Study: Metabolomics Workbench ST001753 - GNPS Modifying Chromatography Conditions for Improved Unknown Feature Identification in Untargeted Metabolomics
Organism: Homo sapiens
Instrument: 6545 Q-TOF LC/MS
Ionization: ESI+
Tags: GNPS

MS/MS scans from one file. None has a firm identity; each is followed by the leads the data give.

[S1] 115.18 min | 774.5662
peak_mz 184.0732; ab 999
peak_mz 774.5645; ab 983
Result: C42H81NO9P+; most likely C42H80NO9P as [M+H]+. No structure assigned. Class: Glycerophospholipids. Estimated probability 0.85.

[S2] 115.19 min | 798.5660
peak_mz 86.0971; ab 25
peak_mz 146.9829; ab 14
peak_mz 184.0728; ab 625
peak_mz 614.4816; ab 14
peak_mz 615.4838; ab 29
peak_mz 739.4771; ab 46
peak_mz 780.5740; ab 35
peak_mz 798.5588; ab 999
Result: Assigned ions: 184.0728 C5H15NO4P+, 86.0971 C5H12N+. Likely the lipid PC 36:4;O (C44H80NO9P, [M+H]+). Estimated probability 0.84.

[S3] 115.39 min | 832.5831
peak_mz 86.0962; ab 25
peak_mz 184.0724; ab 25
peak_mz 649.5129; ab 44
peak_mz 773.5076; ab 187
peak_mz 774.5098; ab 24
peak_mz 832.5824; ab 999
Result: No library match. No formula scored well. Mass differences fit C3H9N to 773.5076. Low-mass fragments fit 86.0962 C5H12N+.

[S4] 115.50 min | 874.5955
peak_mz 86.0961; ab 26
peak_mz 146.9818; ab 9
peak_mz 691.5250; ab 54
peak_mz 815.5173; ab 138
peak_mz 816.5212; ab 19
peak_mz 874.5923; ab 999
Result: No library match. No formula scored well. Mass differences fit C3H9N to 815.5173. Low-mass fragments fit 86.0961 C5H12N+. Often a marker: 86.0961 (leucine or isoleucine immonium); isomers are possible.

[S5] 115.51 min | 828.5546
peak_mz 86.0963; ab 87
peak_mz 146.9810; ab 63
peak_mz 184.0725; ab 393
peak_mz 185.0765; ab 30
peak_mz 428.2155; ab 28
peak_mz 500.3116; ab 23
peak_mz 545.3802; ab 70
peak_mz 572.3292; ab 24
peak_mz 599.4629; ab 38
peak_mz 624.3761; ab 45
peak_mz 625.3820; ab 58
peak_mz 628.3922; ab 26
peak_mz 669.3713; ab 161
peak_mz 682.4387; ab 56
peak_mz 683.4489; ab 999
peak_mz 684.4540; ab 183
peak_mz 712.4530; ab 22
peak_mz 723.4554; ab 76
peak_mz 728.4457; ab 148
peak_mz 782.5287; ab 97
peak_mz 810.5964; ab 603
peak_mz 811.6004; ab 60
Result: Fragment formulas: 625.3820 C34H58O8P+, 184.0725 C5H15NO4P+, 86.0963 C5H12N+. Best ion formula, uncertain: C48H79NO8P+.

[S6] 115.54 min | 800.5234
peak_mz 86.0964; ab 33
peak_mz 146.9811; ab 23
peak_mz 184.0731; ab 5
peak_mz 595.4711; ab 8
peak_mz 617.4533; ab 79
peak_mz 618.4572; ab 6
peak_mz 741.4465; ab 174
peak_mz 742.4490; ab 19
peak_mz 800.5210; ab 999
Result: Fragments: 741.4465 C41H67NaO8P+, 146.9811 C2H5NaO4P+, 86.0964 C5H12N+. Tentatively the lipid PC 36:6 (C44H76NO8P, [M+Na]+). Estimated probability 0.59.

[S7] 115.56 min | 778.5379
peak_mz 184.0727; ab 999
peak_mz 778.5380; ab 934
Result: C44H77NO8P+; most likely C44H76NO8P as [M+H]+. No structure assigned. Class: Glycerophospholipids. Estimated probability 0.95.

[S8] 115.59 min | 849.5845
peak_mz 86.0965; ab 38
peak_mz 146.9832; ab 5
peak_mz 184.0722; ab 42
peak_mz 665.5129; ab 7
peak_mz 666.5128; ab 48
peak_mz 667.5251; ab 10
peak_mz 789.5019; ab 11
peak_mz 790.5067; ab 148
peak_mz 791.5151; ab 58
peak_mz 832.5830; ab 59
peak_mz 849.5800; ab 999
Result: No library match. No formula scored well. Mass differences fit C3H9N to 790.5067. Low-mass fragments fit 86.0965 C5H12N+.

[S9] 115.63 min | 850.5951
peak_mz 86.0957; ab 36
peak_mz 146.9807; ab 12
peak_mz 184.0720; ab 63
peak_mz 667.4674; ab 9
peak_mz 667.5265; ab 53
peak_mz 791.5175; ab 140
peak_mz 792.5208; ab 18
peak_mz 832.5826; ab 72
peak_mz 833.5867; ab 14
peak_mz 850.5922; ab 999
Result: Assigned ions: 832.5826 C48H83NO8P+, 791.5175 C45H76O9P+, 184.0720 C5H15NO4P+. Tentatively the lipid PC 40:6;O (C48H84NO9P, [M+H]+). Estimated probability 0.62.

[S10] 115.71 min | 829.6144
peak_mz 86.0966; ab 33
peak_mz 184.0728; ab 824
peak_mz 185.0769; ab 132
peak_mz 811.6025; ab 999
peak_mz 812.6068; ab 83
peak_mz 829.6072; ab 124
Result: Best ion formula, uncertain: C46H87NO9P+. What was isolated is the M+1 isotope of that ion.

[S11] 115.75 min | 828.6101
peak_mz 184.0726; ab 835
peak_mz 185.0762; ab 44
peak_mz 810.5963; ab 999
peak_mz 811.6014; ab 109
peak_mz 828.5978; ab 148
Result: Main product ions: 810.5963 C46H85NO8P+, 184.0726 C5H15NO4P+. Likely the lipid PC 38:3;O (C46H86NO9P, [M+H]+). Estimated probability 0.73.

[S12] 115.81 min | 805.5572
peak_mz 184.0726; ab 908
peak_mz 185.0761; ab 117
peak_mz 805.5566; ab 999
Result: [M+H]+ of PC 38:7, C46H78NO8P. What was isolated is the M+1 isotope of that ion. Estimated probability 0.93.

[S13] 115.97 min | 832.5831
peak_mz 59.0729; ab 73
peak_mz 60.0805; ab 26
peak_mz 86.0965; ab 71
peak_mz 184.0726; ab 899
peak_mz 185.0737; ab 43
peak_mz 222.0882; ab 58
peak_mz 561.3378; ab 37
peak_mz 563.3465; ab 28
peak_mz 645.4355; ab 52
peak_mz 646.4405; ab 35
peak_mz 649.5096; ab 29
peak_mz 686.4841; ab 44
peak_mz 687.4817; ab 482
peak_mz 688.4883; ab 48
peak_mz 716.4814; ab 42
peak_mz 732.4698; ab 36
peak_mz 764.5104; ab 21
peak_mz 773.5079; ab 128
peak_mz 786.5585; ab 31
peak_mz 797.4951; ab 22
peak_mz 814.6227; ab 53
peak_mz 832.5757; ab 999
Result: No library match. No formula scored well. Mass differences fit C3H9N to 773.5079. Low-mass fragments fit 86.0965 C5H12N+.

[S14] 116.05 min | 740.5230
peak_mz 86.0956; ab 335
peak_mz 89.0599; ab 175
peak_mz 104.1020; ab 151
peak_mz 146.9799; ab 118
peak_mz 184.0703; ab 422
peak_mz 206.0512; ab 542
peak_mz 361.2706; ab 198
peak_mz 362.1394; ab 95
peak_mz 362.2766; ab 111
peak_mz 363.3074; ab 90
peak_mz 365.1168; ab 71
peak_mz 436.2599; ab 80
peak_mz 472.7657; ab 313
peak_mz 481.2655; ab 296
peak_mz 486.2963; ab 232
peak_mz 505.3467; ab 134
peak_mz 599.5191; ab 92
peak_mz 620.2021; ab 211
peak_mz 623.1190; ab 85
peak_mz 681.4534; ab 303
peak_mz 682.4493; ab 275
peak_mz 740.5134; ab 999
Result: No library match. No formula scored well. Low-mass fragments fit 89.0599 C4H9O2+, 86.0956 C5H12N+. Often a marker: 89.0599 (polyethylene glycol unit); isomers are possible.

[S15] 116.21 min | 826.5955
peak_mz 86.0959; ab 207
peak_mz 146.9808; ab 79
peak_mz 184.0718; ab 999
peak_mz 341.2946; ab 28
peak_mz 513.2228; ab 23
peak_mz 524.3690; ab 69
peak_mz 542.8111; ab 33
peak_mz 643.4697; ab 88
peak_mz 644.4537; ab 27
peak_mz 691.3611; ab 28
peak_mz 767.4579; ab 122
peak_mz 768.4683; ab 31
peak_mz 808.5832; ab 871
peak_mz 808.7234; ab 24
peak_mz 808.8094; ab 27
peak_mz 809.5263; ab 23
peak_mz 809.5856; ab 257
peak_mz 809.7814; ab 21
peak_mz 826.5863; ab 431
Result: Assigned ions: 808.5832 C46H83NO8P+, 643.4697 C36H68O7P+, 524.3690 C26H55NO7P+, 86.0959 C5H12N+. C46H85NO9P+; most likely C46H84NO9P as [M+H]+. No structure assigned. Class: Glycerophospholipids. Estimated probability 0.82.

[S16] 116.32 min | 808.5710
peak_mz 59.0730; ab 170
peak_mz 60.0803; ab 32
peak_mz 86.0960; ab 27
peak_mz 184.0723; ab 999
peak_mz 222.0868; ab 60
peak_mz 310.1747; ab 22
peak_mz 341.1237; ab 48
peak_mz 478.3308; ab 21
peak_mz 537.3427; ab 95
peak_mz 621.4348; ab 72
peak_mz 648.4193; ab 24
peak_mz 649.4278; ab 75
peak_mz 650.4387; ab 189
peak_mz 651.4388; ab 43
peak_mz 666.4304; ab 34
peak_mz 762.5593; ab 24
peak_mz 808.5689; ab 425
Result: Fragments: 650.4387 C33H65NO9P+, 341.1237 C16H21O8+, 184.0723 C5H15NO4P+. Best ion formula, uncertain: C42H83NO11P+. Estimated probability 0.59.
Structure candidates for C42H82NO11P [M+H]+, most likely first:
- CCCCCCCCCCCCCCCC(=O)OCC(COP(=O)([O-])OCC[N+](C)(C)C)OC(=O)CCCCCCCC1OOC(CCCCCCCC)O1: 0.33
- CCCCCCCCCCCCCCCC(=O)OCC(COP(=O)(O)OCCN(C)CC)OC(=O)CCCCCCCC1OOC(CCCCCCCC)O1: 0.03
- none of these: 0.64

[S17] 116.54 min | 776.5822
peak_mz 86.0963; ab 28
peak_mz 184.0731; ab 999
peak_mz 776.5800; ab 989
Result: Likely the lipid PC 34:1;O (C42H82NO9P, [M+H]+). Estimated probability 0.74.

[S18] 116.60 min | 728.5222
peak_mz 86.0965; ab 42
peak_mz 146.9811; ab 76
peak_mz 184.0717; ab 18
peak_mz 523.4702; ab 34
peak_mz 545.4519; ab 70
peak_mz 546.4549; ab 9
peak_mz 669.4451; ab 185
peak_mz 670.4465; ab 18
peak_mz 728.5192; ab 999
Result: Assigned ions: 669.4451 C35H67NaO8P+, 545.4519 C33H62NaO4+, 146.9811 C2H5NaO4P+, 86.0965 C5H12N+. C38H76NNaO8P+; most likely C38H76NO8P as [M+Na]+. No structure assigned. Class: Glycerophospholipids. Estimated probability 0.74.

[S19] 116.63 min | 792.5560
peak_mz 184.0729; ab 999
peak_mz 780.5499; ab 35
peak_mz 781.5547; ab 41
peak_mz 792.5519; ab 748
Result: Best ion formula, uncertain: C45H79NO8P+. Class: Glycerophospholipids. Estimated probability 0.84.

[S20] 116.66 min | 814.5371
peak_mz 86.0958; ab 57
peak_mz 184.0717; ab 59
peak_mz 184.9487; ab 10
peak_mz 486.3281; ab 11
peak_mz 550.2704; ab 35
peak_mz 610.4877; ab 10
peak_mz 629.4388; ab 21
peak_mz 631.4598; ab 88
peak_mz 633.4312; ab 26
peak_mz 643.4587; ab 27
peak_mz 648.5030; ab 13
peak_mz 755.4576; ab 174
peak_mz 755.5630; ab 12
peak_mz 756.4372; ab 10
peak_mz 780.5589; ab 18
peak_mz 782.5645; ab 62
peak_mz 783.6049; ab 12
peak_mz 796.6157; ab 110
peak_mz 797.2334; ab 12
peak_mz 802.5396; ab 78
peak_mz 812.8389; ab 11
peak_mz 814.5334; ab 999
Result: Tentatively the lipid PC 34:1;O (C42H82NO9P, [M+K]+). This ion alone may not settle the call. Estimated probability 0.57.

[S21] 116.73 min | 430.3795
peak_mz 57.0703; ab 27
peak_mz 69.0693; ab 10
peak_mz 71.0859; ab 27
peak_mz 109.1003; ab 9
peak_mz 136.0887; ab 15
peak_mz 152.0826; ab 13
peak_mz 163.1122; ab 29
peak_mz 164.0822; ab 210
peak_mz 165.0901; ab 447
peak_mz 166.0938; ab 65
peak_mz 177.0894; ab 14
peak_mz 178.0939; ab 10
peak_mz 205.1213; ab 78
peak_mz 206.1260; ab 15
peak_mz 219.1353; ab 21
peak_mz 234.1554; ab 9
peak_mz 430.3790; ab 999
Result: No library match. No formula scored well. Low-mass fragments fit 163.1122 C11H15O+, 71.0859 C5H11+, 57.0703 C4H9+.

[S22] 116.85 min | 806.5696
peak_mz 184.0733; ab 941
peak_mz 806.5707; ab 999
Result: C46H81NO8P+; most likely C46H80NO8P as [M+H]+. No structure assigned. Class: Glycerophospholipids. Estimated probability 0.88.
